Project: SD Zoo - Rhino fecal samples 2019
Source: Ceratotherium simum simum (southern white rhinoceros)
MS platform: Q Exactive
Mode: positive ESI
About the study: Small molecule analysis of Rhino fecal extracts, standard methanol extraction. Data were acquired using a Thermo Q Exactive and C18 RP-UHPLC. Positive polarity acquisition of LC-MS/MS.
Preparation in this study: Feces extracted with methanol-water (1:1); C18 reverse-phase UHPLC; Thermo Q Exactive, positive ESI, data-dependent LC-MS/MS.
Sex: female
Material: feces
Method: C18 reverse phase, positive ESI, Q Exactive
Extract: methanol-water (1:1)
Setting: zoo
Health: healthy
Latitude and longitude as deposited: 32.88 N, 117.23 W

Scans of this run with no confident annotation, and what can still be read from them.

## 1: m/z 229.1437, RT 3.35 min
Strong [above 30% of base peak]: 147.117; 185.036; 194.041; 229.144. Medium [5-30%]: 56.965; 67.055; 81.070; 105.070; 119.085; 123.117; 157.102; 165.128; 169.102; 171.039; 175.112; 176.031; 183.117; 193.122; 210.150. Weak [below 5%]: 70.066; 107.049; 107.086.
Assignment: The ion is C12H21O4+. Another ion of the same compound would help confirm this. Much of the strong signal is not assigned to this ion.

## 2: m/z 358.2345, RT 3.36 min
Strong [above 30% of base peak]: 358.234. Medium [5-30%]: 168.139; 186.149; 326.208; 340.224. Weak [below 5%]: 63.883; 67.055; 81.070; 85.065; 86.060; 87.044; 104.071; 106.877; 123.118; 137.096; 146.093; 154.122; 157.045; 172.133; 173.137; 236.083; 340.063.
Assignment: Best ion formula, uncertain: C17H32N3O5+. This scan alone may not settle the call. Estimated probability 0.77.
Fragment ions: 358.234 = C17H32N3O5+ precursor | 340.224 = C17H30N3O4+ (H2O lost) | 326.208 = C16H28N3O4+ (CH4O lost) | 186.149 = C10H20NO2+ | 172.133 = C9H18NO2+ | 168.139 = C10H18NO+ | 154.122 = C9H16NO+ | 146.093 = C5H12N3O2+ | 137.096 = C9H13O+ | 123.118 = C9H15+ | 104.071 = C4H10NO2+ | 87.044 = C4H7O2+ | 86.060 = C4H8NO+ | 85.065 = C5H9O+ | 81.070 = C6H9+

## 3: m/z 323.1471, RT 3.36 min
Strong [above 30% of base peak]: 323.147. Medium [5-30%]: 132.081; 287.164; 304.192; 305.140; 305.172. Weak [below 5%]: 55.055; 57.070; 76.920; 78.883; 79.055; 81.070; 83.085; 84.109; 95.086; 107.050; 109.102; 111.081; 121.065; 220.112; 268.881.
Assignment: Best ion formula, uncertain: C15H24NaO6+. This scan alone may not settle the call.

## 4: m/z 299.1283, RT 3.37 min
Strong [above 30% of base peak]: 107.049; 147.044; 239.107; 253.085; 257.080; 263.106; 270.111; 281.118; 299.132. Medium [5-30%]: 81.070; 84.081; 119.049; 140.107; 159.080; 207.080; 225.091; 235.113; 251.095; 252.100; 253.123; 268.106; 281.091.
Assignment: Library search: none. No formula scored well. Neutral losses: H2O to 281.118, 2 H2O to 263.106, C3H6 to 257.080, C2H4O2 to 239.107. Low-mass fragments fit 140.107 C8H14NO+, 119.049 C8H7O+, 107.049 C7H7O+, 84.081 C5H10N+, 81.070 C6H9+.

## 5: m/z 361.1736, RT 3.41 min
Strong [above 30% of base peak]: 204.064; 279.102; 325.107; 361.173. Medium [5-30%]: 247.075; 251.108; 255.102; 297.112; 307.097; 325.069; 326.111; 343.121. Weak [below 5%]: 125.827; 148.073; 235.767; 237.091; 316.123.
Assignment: Best ion formula, uncertain: C17H26N2NaO5+. This scan alone may not settle the call.

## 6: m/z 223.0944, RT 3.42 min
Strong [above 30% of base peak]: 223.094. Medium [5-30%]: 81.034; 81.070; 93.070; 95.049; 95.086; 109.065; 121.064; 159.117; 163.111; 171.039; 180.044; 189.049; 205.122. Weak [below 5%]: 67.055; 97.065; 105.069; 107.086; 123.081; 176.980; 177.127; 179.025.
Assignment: Best ion formula, uncertain: C10H16NaO4+. Another ion of the same compound would help confirm this. Estimated probability 0.81.
Fragment ions: 223.094 = C10H16NaO4+ precursor | 123.081 = C8H11O+ | 121.064 = C8H9O+ | 109.065 = C7H9O+ | 107.086 = C8H11+ | 105.069 = C8H9+ | 97.065 = C6H9O+ | 95.086 = C7H11+ | 95.049 = C6H7O+ | 93.070 = C7H9+ | 81.070 = C6H9+ | 81.034 = C5H5O+ | 67.055 = C5H7+

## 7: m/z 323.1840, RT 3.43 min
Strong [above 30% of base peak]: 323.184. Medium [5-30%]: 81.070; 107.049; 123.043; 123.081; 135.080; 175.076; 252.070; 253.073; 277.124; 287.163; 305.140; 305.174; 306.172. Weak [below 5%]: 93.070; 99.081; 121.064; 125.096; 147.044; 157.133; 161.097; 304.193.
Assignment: Best ion formula, uncertain: C16H28NaO5+. This scan alone may not settle the call.

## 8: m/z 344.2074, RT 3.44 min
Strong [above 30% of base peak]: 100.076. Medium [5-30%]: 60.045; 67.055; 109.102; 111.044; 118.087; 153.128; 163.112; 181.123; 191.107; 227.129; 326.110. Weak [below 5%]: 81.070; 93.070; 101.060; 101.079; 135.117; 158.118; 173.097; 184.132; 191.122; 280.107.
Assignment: Likely formula C17H29NO6 ([M+H]+, ion C17H30NO6+). Estimated probability 0.72.
Fragment ions: 227.129 = C12H19O4+ | 181.123 = C11H17O2+ | 173.097 = C12H13O+ | 163.112 = C11H15O+ | 153.128 = C10H17O+ | 135.117 = C10H15+ | 118.087 = C5H12NO2+ | 111.044 = C6H7O2+ | 109.102 = C8H13+ | 101.060 = C5H9O2+ | 100.076 = C5H10NO+ | 67.055 = C5H7+ | 60.045 = C2H6NO+

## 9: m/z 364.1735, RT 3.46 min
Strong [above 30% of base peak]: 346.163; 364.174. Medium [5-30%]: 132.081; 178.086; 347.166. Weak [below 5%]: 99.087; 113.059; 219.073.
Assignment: Best ion formula, uncertain: C17H27NNaO6+. This scan alone may not settle the call. Estimated probability 0.82.
Fragment ions: 364.174 = C17H27NNaO6+ precursor | 346.163 = C17H25NNaO5+ (H2O lost) | 178.086 = C10H12NO2+ | 132.081 = C9H10N+

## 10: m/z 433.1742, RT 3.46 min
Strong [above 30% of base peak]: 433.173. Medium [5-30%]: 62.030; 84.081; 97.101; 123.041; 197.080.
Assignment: Best ion formula, uncertain: C23H26N2NaO5+. Estimated probability 0.74.
Fragment ions: 433.173 = C23H26N2NaO5+ precursor | 197.080 = C8H14NaO4+ | 123.041 = C5H8NaO2+ | 97.101 = C7H13+ | 84.081 = C5H10N+

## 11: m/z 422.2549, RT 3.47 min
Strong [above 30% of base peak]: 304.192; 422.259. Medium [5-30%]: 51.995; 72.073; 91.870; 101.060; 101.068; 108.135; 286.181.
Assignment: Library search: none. Formula candidates: C23H36NO6+ (score 0.25, explains 61%). Low-mass fragments fit 101.060 C5H9O2+.

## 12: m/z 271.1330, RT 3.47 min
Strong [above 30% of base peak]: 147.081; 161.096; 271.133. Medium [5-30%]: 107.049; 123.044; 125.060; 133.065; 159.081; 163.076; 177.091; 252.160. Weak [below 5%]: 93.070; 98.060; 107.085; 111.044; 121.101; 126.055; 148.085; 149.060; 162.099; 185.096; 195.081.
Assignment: Likely formula C17H18O3 ([M+H]+, ion C17H19O3+). Estimated probability 0.80.
Fragment ions: 271.133 = C17H19O3+ precursor | 177.091 = C11H13O2+ (C6H6O lost) | 163.076 = C10H11O2+ | 161.096 = C11H13O+ | 159.081 = C11H11O+ | 149.060 = C9H9O2+ | 147.081 = C10H11O+ | 133.065 = C9H9O+ | 125.060 = C7H9O2+ | 123.044 = C7H7O2+ | 111.044 = C6H7O2+ | 107.085 = C8H11+ | 107.049 = C7H7O+

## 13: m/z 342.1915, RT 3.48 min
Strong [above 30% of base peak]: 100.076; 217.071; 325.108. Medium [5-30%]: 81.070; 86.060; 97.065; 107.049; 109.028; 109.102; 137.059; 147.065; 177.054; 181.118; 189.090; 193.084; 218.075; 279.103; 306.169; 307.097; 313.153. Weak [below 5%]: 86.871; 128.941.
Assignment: Best ion formula, uncertain: C17H28NO6+. Estimated probability 0.79.
Fragment ions: 306.169 = C17H24NO4+ (2 H2O lost) | 217.071 = C9H13O6+ | 177.054 = C10H9O3+ | 147.065 = C6H11O4+ | 109.102 = C8H13+ | 109.028 = C6H5O2+ | 107.049 = C7H7O+ | 100.076 = C5H10NO+ | 97.065 = C6H9O+ | 86.060 = C4H8NO+ | 81.070 = C6H9+

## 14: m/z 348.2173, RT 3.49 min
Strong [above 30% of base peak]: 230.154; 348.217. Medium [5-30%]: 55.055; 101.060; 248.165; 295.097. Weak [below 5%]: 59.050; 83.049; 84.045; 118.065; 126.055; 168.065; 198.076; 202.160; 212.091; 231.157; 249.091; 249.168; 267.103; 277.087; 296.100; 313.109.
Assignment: Best ion formula, uncertain: C20H30NO4+. Estimated probability 0.89.
Possible structures for C20H30NO4 [M]+ (probability): O=C(O)CCCCCCCC=Cc1cccc[n+]1CCCCC(=O)O (in silico) 13% | O=C(O)CCCCCCCC=Cc1ccc[n+](CCCCC(=O)O)c1 (in silico) 4% | something else 83%
Fragment ions: 348.217 = C20H30NO4+ precursor | 248.165 = C15H22NO2+ | 230.154 = C15H20NO+ | 202.160 = C14H20N+ | 126.055 = C6H8NO2+ | 118.065 = C8H8N+ | 101.060 = C5H9O2+ | 83.049 = C5H7O+ | 59.050 = C3H7O+ | 55.055 = C4H7+

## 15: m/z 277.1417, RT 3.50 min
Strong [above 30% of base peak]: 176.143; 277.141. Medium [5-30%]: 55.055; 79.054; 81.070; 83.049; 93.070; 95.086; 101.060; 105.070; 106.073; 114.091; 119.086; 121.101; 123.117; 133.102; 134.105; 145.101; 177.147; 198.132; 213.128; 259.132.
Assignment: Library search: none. No formula scored well. Neutral losses: H2O to 259.132. Low-mass fragments fit 133.102 C10H13+, 123.117 C9H15+, 121.101 C9H13+, 119.086 C9H11+, 114.091 C6H12NO+, 105.070 C8H9+, 101.060 C5H9O2+, 95.086 C7H11+, 93.070 C7H9+, 83.049 C5H7O+, 81.070 C6H9+, 79.054 C6H7+, 55.055 C4H7+.

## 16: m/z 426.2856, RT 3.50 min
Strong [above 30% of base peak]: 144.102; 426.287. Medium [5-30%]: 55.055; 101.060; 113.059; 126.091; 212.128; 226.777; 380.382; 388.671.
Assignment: Best ion formula, uncertain: C23H40NO6+. Estimated probability 0.68.
Fragment ions: 426.287 = C23H40NO6+ precursor | 212.128 = C11H18NO3+ | 144.102 = C7H14NO2+ | 126.091 = C7H12NO+ | 113.059 = C6H9O2+ | 101.060 = C5H9O2+ | 55.055 = C4H7+

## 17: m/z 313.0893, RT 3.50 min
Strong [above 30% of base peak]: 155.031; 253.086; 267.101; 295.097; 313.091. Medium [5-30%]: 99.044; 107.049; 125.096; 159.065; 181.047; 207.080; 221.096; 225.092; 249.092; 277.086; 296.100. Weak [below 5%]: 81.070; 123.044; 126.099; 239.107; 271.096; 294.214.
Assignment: Likely formula C12H18O8 ([M+Na]+, ion C12H18NaO8+). Much of the strong signal is not assigned to this ion.

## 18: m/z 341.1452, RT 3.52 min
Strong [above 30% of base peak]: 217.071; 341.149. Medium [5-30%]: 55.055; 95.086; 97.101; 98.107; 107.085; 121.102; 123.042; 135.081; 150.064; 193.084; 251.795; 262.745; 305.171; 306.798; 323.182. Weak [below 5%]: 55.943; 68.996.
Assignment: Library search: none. No formula scored well. Low-mass fragments fit 135.081 C9H11O+, 121.102 C9H13+, 107.085 C8H11+, 97.101 C7H13+, 95.086 C7H11+, 55.055 C4H7+.

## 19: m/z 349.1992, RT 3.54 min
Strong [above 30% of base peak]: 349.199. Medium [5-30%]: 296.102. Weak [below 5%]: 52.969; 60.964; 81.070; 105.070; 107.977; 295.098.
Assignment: Best ion formula, uncertain: C18H30NaO5+. Another ion of the same compound would help confirm this.

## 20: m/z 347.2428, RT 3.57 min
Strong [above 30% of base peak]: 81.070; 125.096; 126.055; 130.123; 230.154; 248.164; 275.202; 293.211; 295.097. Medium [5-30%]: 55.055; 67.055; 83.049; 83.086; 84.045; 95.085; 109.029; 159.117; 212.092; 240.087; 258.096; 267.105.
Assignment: Best ion formula, uncertain: C18H35O6+. This scan alone may not settle the call.

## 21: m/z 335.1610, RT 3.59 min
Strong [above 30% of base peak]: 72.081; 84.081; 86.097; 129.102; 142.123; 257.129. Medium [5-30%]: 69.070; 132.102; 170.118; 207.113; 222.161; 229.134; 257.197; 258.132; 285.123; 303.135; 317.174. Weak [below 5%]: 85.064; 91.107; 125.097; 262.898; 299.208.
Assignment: Likely formula C17H22N2O5 ([M+H]+, ion C17H23N2O5+). This scan alone may not settle the call. Estimated probability 0.84.
Fragment ions: 303.135 = C16H19N2O4+ (CH4O lost) | 285.123 = C16H17N2O3+ (CH6O2 lost) | 257.129 = C15H17N2O2+ (C2H6O3 lost) | 229.134 = C14H17N2O+ | 207.113 = C11H15N2O2+ | 170.118 = C9H16NO2+ | 142.123 = C8H16NO+ | 132.102 = C6H14NO2+ | 129.102 = C6H13N2O+ | 125.097 = C8H13O+ | 86.097 = C5H12N+ | 84.081 = C5H10N+ | 72.081 = C4H10N+ | 69.070 = C5H9+

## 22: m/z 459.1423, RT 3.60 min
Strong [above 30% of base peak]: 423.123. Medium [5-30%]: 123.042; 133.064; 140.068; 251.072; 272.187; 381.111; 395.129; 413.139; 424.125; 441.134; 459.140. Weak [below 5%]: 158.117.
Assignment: Best ion formula, uncertain: C27H23O7+. Another ion of the same compound would help confirm this. Estimated probability 0.55.
Fragment ions: 459.140 = C27H23O7+ precursor | 441.134 = C27H21O6+ (H2O lost) | 423.123 = C27H19O5+ (2 H2O lost) | 413.139 = C26H21O5+ (CH2O2 lost) | 395.129 = C26H19O4+ (CH2O2 + H2O lost) | 133.064 = C9H9O+
